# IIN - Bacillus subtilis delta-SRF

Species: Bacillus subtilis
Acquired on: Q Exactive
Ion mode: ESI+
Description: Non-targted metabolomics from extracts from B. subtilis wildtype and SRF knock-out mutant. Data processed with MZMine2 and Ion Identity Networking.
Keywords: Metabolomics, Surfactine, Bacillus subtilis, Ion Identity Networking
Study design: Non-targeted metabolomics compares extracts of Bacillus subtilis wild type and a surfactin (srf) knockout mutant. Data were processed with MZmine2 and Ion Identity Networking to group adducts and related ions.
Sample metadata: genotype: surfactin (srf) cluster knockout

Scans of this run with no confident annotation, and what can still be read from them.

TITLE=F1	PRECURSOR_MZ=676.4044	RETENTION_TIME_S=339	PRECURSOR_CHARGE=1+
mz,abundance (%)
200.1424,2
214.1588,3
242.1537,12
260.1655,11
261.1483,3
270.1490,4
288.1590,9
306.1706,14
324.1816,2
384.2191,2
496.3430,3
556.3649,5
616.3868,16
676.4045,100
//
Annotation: Precursor loses C6H12O6 to 496.3430. Ranked ion formulas (unconfirmed): C37H58NO10+, score 0.14.

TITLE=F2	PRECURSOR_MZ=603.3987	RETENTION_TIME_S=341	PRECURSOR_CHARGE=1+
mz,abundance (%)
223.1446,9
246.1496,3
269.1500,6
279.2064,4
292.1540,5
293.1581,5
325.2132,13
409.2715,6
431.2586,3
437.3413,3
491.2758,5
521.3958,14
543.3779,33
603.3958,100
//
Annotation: Precursor loses C2H4O2 to 543.3779.

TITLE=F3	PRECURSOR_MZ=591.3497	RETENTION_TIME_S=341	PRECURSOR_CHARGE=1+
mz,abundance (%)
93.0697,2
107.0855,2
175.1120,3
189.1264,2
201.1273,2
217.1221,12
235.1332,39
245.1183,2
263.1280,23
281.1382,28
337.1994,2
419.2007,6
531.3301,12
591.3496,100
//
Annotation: Precursor loses C2H4O2 to 531.3301. Low-mass fragments fit 107.0855 C8H11+, 93.0697 C7H9+.

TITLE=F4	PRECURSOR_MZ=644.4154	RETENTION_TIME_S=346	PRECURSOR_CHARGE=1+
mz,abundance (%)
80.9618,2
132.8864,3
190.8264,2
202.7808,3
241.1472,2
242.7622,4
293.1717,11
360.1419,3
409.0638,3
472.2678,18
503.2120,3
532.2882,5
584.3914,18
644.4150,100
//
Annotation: Ranked ion formulas (unconfirmed): C35H59NNaO8+, score 0.12.

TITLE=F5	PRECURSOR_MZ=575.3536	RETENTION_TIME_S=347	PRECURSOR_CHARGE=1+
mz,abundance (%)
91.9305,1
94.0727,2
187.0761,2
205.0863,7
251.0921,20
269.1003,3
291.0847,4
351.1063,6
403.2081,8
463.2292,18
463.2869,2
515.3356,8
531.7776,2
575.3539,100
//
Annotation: Ranked ion formulas (unconfirmed): C31H52NaO8+, score 0.17.

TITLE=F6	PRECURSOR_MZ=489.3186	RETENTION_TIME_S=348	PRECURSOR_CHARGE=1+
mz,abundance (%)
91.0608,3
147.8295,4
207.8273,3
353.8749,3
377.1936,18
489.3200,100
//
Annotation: Ion formula probably C27H46NaO6+. (p = 0.87).
Assigned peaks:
- m/z 377.1936 C19H30NaO6+
- m/z 489.3200 precursor

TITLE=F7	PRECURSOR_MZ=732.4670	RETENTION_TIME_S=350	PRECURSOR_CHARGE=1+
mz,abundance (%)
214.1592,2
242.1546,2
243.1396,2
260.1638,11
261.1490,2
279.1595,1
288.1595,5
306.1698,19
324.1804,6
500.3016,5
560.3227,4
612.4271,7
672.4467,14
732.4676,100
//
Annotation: Precursor loses C2H4O2 to 672.4467. Ranked ion formulas (unconfirmed): C34H71NO13P+, score 0.34; C41H66NO10+, score 0.18.

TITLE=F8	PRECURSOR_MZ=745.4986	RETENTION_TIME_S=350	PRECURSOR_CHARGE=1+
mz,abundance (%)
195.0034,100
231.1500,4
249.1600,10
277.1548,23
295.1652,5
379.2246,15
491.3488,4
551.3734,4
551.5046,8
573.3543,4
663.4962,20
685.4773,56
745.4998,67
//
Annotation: Ion formula probably C38H75NaO10P+. (p = 0.54).
Assigned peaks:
- m/z 195.0034 C3H9NaO6P+
- m/z 277.1548 C11H27NaO4P+
- m/z 551.3734 C28H56O8P+
- m/z 573.3543 C28H55NaO8P+
- m/z 685.4773 C36H71NaO8P+ (loss of C2H4O2)
- m/z 745.4998 precursor

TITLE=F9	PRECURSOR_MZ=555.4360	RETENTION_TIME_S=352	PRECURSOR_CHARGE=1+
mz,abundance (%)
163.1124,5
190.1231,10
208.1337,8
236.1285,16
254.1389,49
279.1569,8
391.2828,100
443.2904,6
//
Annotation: Ranked ion formulas (unconfirmed): C31H59N2O6+, score 0.39.

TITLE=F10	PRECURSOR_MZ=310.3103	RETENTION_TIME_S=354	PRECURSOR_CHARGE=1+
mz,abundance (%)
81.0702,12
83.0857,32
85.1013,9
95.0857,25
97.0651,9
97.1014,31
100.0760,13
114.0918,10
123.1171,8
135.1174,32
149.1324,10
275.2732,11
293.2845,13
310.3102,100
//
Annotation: C20H40NO+; most likely C20H39NO as [M+H]+. No structure assigned. (p = 0.82).
Assigned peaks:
- m/z 81.0702 C6H9+
- m/z 83.0857 C6H11+
- m/z 85.1013 C6H13+
- m/z 95.0857 C7H11+
- m/z 97.0651 C6H9O+
- m/z 97.1014 C7H13+
- m/z 100.0760 C5H10NO+
- m/z 114.0918 C6H12NO+
- m/z 123.1171 C9H15+
- m/z 135.1174 C10H15+
- m/z 149.1324 C11H17+
- m/z 275.2732 C20H35+ (loss of H2O + NH3)
- m/z 293.2845 C20H37O+ (loss of NH3)
- m/z 310.3102 precursor

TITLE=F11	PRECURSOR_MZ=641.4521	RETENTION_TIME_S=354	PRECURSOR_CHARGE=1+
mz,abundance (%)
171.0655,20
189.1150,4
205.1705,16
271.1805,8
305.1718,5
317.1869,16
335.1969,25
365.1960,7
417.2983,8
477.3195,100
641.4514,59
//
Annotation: Ranked ion formulas (unconfirmed): C38H61N2O6+, score 0.13.

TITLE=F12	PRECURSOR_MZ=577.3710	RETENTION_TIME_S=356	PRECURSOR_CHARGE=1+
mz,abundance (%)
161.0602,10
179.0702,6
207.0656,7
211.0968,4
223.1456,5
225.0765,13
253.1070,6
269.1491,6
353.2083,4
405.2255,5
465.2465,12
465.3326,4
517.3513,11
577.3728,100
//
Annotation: Precursor loses C2H4O2 to 517.3513.

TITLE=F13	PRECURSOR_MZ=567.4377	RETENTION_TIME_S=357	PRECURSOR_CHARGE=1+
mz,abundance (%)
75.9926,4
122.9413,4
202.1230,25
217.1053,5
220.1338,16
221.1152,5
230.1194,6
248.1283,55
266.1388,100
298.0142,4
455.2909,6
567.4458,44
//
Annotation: Ion formula probably C32H59N2O6+. (p = 0.66).
Assigned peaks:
- m/z 202.1230 C13H16NO+
- m/z 220.1338 C13H18NO2+
- m/z 248.1283 C14H18NO3+
- m/z 266.1388 C14H20NO4+

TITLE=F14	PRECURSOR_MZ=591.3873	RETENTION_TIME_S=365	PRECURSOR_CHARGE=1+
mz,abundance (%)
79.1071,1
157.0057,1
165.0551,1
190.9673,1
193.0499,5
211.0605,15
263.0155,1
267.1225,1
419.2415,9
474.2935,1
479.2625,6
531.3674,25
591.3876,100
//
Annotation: C32H56NaO8+; most likely C32H56O8 as [M+Na]+. No structure assigned. Likely class: Carboxylic acids and derivatives. (p = 0.88).
Assigned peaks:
- m/z 165.0551 C9H9O3+
- m/z 193.0499 C10H9O4+
- m/z 211.0605 C10H11O5+
- m/z 267.1225 C14H19O5+
- m/z 419.2415 C22H36NaO6+
- m/z 479.2625 C24H40NaO8+
- m/z 531.3674 C30H52NaO6+ (loss of C2H4O2)
- m/z 591.3876 precursor

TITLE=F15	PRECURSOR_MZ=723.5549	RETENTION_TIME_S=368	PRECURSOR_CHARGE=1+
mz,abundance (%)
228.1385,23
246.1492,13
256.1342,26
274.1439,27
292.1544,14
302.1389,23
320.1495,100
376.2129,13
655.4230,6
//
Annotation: Ranked ion formulas (unconfirmed): C41H75N2O8+, score 0.28.

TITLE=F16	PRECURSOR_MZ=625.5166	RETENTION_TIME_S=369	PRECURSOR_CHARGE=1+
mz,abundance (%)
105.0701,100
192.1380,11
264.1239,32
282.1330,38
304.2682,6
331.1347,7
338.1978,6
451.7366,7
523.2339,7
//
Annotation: Low-mass fragments fit 105.0701 C8H9+. Ranked ion formulas (unconfirmed): C36H69N2O6+, score 0.46.

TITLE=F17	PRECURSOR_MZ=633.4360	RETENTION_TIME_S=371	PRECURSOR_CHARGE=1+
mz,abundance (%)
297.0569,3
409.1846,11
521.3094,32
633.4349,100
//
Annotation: Ion formula probably C35H62NaO8+. (p = 0.73).
Assigned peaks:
- m/z 409.1846 C19H30NaO8+
- m/z 521.3094 C27H46NaO8+
- m/z 633.4349 precursor

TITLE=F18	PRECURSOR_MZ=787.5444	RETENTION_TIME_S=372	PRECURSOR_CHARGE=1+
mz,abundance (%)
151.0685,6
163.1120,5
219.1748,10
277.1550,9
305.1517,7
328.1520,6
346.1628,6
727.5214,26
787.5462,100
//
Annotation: Precursor loses C2H4O2 to 727.5214. Low-mass fragments fit 163.1120 C11H15O+.

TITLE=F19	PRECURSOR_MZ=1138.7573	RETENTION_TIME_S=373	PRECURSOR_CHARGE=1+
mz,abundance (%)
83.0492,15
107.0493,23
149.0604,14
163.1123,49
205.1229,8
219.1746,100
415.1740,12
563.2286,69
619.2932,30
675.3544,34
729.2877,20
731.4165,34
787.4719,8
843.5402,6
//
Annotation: Ion formula probably C69H104NO12+. (p = 0.55).
Assigned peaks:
- m/z 83.0492 C5H7O+
- m/z 107.0493 C7H7O+
- m/z 149.0604 C9H9O2+
- m/z 163.1123 C11H15O+
- m/z 205.1229 C13H17O2+
- m/z 219.1746 C15H23O+
- m/z 415.1740 C23H27O7+
- m/z 675.3544 C40H51O9+
- m/z 731.4165 C44H59O9+
- m/z 843.5402 C52H75O9+
Candidates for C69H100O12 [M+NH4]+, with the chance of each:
- CC(C)(C)c1cc(CCC(=O)OC(OC(=O)CCc2cc(C(C)(C)C)c(O)c(C(C)(C)C)c2)(OC(=O)CCc2cc(C(C)(C)C)c(O)c(C(C)(C)C)c2)OC(=O)CCc2cc(C(C)(C)C)c(O)c(C(C)(C)C)c2)cc(C(C)(C)C)c1O 0.11
- CC(C)(C)c1cc(CCC(=O)OCC(COC(=O)CCc2cc(C(C)(C)C)c(O)c(C(C)(C)C)c2)(COC(=O)CCc2cc(C(C)(C)C)c(O)c(C(C)(C)C)c2)COC(=O)CCc2cc(C(C)(C)C)c(O)c(C(C)(C)C)c2)ccc1O 0.09
- none of these 0.80

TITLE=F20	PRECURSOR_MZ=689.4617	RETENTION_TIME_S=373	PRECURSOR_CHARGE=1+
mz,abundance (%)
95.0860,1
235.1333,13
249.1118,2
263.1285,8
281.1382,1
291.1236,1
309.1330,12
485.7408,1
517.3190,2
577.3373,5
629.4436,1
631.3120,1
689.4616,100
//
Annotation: Low-mass fragments fit 95.0860 C7H11+. Ranked ion formulas (unconfirmed): C40H65O9+, score 0.27.

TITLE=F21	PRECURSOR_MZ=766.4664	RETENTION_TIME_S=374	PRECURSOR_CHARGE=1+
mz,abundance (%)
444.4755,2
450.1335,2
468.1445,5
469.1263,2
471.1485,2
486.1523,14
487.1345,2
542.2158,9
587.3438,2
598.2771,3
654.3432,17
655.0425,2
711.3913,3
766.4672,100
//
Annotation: Likely Iscotrizinol, CCCCC(CC)COC(=O)c1ccc(Nc2nc(Nc3ccc(C(=O)NC(C)(C)C)cc3)nc(Nc3ccc(C(=O)OCC(CC)CCCC)cc3)n2)cc1 (C44H59N7O5, [M+H]+). (p = 0.83).
Assigned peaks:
- m/z 450.1335 C28H20NO5+
- m/z 469.1263 C24H17N6O5+
- m/z 486.1523 C24H20N7O5+
- m/z 542.2158 C28H28N7O5+
- m/z 598.2771 C32H36N7O5+
- m/z 654.3432 C36H44N7O5+
- m/z 766.4672 precursor
Candidates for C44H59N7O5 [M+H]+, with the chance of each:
- Iscotrizinol, CCCCC(CC)COC(=O)c1ccc(Nc2nc(Nc3ccc(C(=O)NC(C)(C)C)cc3)nc(Nc3ccc(C(=O)OCC(CC)CCCC)cc3)n2)cc1 0.83
- none of these 0.17

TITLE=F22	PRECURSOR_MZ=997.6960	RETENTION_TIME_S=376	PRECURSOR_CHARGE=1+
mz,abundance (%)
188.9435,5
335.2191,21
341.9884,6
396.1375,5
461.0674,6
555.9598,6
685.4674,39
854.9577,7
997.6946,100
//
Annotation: Ion formula probably C57H98NaO12+.
Assigned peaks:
- m/z 335.2191 C18H32NaO4+
- m/z 396.1375 C26H20O4+•
- m/z 997.6946 precursor

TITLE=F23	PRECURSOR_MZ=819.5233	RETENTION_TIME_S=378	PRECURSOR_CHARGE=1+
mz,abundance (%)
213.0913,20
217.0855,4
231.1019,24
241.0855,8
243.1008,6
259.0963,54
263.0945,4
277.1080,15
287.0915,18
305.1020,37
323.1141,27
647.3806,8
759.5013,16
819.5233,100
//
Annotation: Precursor loses C2H4O2 to 759.5013.

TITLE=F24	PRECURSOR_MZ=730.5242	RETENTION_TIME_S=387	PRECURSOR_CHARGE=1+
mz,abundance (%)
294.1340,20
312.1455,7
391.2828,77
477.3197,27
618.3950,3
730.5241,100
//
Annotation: Ranked ion formulas (unconfirmed): C41H73NNaO8+, score 0.15.

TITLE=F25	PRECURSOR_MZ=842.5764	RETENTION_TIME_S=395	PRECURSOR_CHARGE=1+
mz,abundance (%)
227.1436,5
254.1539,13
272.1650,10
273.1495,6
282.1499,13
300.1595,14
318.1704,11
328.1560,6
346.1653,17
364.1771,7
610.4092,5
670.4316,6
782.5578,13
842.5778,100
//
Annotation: Precursor loses C2H4O2 to 782.5578.

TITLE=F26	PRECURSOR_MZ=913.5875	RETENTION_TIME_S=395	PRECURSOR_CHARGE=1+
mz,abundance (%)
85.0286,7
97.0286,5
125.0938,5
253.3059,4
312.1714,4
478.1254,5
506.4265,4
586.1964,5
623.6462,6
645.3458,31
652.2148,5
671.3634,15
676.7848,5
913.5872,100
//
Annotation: Low-mass fragments fit 97.0286 C5H5O2+, 85.0286 C4H5O2+.

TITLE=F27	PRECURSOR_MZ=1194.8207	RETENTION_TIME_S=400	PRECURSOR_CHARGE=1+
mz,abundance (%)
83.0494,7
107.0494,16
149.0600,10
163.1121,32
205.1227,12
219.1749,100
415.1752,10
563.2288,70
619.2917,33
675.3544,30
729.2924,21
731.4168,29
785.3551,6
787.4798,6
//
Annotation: Likely Antioxidant 1010, CC(C)(C)c1cc(CCC(=O)OCC(COC(=O)CCc2cc(C(C)(C)C)c(O)c(C(C)(C)C)c2)(COC(=O)CCc2cc(C(C)(C)C)c(O)c(C(C)(C)C)c2)COC(=O)CCc2cc(C(C)(C)C)c(O)c(C(C)(C)C)c2)cc(C(C)(C)C)c1O (C73H108O12, [M+NH4]+). (p = 0.85).
Assigned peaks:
- m/z 83.0494 C5H7O+
- m/z 107.0494 C7H7O+ hydroxybenzyl
- m/z 149.0600 C9H9O2+
- m/z 163.1121 C11H15O+
- m/z 205.1227 C13H17O2+
- m/z 219.1749 C15H23O+ (*Cc1cc(C(C)(C)C)c(O)c(C(C)(C)C)c1)
- m/z 415.1752 C23H27O7+
- m/z 675.3544 C40H51O9+
- m/z 729.2924 C41H45O12+
- m/z 731.4168 C44H59O9+
- m/z 785.3551 C45H53O12+
- m/z 787.4798 C48H67O9+
Candidates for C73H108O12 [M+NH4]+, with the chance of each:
- Antioxidant 1010, CC(C)(C)c1cc(CCC(=O)OCC(COC(=O)CCc2cc(C(C)(C)C)c(O)c(C(C)(C)C)c2)(COC(=O)CCc2cc(C(C)(C)C)c(O)c(C(C)(C)C)c2)COC(=O)CCc2cc(C(C)(C)C)c(O)c(C(C)(C)C)c2)cc(C(C)(C)C)c1O 0.85
- none of these 0.15

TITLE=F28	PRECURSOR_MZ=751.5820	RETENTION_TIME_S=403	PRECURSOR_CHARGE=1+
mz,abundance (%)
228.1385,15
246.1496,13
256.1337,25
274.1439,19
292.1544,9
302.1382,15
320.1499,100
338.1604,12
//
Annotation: Ranked ion formulas (unconfirmed): C43H79N2O8+, score 0.28.

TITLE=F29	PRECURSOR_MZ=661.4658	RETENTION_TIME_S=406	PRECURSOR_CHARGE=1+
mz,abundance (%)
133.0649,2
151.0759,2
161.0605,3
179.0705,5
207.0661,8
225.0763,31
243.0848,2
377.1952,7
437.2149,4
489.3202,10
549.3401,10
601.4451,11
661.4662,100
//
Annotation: Precursor loses C2H4O2 to 601.4451. Ranked ion formulas (unconfirmed): C37H66NaO8+, score 0.30.
